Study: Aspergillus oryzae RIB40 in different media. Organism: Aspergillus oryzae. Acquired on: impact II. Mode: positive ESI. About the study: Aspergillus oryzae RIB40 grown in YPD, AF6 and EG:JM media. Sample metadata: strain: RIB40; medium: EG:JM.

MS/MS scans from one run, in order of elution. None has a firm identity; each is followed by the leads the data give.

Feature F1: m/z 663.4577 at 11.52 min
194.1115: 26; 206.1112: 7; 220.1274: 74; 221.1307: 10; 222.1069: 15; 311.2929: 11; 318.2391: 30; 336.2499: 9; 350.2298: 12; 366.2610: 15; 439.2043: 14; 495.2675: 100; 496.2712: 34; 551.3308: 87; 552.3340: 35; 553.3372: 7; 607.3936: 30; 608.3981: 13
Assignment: The ion is C42H64O4P+. A better scan would help confirm this.

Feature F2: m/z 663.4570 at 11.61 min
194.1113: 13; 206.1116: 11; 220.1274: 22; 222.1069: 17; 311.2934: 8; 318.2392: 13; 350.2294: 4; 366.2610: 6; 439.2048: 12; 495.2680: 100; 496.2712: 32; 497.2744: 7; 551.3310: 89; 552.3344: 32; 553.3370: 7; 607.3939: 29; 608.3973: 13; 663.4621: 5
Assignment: [M+H]+ of C42H63O4P, probably Tris(2,4-di-tert-butylphenyl)phosphate, CC(C)(C)c1ccc(OP(=O)(Oc2ccc(C(C)(C)C)cc2C(C)(C)C)Oc2ccc(C(C)(C)C)cc2C(C)(C)C)c(C(C)(C)C)c1.

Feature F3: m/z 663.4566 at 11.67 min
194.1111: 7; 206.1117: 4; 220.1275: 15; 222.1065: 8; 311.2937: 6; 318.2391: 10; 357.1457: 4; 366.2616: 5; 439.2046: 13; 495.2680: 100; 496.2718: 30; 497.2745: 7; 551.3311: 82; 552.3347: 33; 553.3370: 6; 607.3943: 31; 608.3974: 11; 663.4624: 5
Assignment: [M+H]+ of C42H63O4P, probably Tris(2,4-di-tert-butylphenyl)phosphate, CC(C)(C)c1ccc(OP(=O)(Oc2ccc(C(C)(C)C)cc2C(C)(C)C)Oc2ccc(C(C)(C)C)cc2C(C)(C)C)c(C(C)(C)C)c1.

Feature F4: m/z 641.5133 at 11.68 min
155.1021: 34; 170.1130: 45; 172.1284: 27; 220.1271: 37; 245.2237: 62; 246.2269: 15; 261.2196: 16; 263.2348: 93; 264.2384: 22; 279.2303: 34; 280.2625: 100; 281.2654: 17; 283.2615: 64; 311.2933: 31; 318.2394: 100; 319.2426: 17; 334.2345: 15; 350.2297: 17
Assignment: Best ion formula, uncertain: C39H70NaO5+. This spectrum alone may not be enough to confirm it. Much of the strong signal is not assigned to this ion.

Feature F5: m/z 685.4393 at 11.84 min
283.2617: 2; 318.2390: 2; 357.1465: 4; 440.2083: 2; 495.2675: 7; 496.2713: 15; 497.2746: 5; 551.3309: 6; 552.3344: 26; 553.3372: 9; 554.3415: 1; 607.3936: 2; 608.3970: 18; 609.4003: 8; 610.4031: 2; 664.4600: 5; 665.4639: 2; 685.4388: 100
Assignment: Likely formula C42H63O4P ([M+Na]+, ion C42H63NaO4P+). (p = 0.75).
Peak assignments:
  685.4388 C42H63NaO4P+ (precursor)
  496.2713 C28H42NaO4P+•
  495.2675 C30H40O4P+ loss of C12H23Na
Possible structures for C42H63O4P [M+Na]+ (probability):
  Tris(2,4-di-tert-butylphenyl)phosphate, CC(C)(C)c1ccc(OP(=O)(Oc2ccc(C(C)(C)C)cc2C(C)(C)C)Oc2ccc(C(C)(C)C)cc2C(C)(C)C)c(C(C)(C)C)c1 0.30
  other 0.70

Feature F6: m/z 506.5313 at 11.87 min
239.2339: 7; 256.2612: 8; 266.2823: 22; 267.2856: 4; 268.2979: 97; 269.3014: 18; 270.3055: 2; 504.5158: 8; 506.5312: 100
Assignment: Best ion formula, uncertain: C34H68NO+.

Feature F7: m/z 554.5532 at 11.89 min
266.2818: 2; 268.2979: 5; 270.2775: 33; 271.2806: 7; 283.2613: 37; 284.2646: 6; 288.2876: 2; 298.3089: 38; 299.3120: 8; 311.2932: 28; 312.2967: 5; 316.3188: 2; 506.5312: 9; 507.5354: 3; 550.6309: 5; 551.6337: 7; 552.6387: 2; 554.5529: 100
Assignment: The ion is C35H72NO3+.

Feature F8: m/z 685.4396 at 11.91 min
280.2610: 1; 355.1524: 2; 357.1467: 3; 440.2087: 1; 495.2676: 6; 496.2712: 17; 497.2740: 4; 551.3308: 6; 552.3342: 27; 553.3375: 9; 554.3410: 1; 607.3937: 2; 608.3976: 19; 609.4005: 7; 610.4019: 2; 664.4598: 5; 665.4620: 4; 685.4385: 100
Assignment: Likely formula C42H63O4P ([M+Na]+, ion C42H63NaO4P+). (p = 0.75).
Peak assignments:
  496.2712 C28H42NaO4P+•
  495.2676 C30H40O4P+ loss of C12H23Na
Possible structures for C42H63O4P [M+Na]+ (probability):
  Tris(2,4-di-tert-butylphenyl)phosphate, CC(C)(C)c1ccc(OP(=O)(Oc2ccc(C(C)(C)C)cc2C(C)(C)C)Oc2ccc(C(C)(C)C)cc2C(C)(C)C)c(C(C)(C)C)c1 0.30
  other 0.70

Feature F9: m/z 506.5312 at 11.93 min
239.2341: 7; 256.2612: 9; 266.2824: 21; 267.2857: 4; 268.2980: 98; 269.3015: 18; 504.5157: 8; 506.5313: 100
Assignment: Best ion formula, uncertain: C34H68NO+.

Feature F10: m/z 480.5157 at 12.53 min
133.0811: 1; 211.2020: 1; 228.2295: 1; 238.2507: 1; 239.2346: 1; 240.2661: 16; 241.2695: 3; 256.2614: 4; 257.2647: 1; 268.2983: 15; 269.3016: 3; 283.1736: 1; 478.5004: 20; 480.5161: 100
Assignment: Best ion formula, uncertain: C32H66NO+.

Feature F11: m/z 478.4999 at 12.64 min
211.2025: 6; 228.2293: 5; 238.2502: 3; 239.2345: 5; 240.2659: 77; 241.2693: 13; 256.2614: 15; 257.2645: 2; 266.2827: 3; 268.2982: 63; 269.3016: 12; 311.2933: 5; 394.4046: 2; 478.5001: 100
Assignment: Best ion formula, uncertain: C32H64NO+.

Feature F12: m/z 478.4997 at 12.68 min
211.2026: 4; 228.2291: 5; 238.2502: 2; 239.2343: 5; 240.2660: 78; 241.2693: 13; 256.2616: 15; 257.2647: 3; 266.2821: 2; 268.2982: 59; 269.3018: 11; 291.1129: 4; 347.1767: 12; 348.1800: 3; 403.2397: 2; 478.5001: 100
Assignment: Best ion formula, uncertain: C32H64NO+.

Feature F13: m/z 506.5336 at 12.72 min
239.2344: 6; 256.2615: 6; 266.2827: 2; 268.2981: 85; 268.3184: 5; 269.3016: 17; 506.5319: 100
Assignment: Best ion formula, uncertain: C34H68NO+.

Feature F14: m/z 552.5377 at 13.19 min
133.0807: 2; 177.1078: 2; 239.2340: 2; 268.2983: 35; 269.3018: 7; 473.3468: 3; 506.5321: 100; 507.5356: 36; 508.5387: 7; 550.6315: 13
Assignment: Likely formula C35H69NO3 ([M+H]+, ion C35H70NO3+).

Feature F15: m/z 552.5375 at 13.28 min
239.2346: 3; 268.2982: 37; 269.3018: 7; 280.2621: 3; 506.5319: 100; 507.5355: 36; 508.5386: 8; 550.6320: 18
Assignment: Likely formula C35H69NO3 ([M+H]+, ion C35H70NO3+).

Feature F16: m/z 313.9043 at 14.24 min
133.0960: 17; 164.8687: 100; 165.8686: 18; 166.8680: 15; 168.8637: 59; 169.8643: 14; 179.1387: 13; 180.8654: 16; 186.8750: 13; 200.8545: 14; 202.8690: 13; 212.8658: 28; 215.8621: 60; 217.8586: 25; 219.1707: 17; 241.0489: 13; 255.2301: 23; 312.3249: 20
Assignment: Reads as inorganic or metal-containing ion. (p = 0.80)

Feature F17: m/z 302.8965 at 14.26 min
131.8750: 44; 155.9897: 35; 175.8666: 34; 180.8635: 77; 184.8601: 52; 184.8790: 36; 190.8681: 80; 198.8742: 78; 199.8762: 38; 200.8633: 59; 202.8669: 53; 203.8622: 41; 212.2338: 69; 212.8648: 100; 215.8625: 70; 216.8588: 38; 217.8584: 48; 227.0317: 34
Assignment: Reads as inorganic or metal-containing ion. (p = 0.65)

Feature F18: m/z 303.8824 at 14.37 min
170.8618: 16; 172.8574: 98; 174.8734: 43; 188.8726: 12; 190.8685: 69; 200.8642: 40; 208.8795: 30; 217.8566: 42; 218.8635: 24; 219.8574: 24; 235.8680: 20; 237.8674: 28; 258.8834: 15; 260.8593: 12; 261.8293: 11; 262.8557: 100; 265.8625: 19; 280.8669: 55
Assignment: Reads as inorganic or metal-containing ion. (p = 0.80)

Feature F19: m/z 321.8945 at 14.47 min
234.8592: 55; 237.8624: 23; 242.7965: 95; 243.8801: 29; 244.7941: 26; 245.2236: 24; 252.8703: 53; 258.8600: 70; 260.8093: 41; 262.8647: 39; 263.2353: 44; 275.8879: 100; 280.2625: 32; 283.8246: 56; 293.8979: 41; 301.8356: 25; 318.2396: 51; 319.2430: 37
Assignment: Reads as inorganic or metal-containing ion. (p = 0.80)

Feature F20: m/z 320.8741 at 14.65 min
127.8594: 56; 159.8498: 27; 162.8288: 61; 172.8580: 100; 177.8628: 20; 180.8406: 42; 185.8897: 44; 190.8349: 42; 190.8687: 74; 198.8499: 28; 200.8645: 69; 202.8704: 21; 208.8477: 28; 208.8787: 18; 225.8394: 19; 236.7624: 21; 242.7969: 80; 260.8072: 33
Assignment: Reads as inorganic or metal-containing ion. (p = 0.65)

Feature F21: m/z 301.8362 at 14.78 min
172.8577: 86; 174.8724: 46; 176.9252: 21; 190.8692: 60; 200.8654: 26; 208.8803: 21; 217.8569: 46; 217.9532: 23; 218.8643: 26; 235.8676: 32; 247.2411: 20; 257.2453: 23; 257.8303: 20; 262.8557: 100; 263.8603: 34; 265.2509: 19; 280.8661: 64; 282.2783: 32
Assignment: Reads as inorganic or metal-containing ion. (p = 0.80)
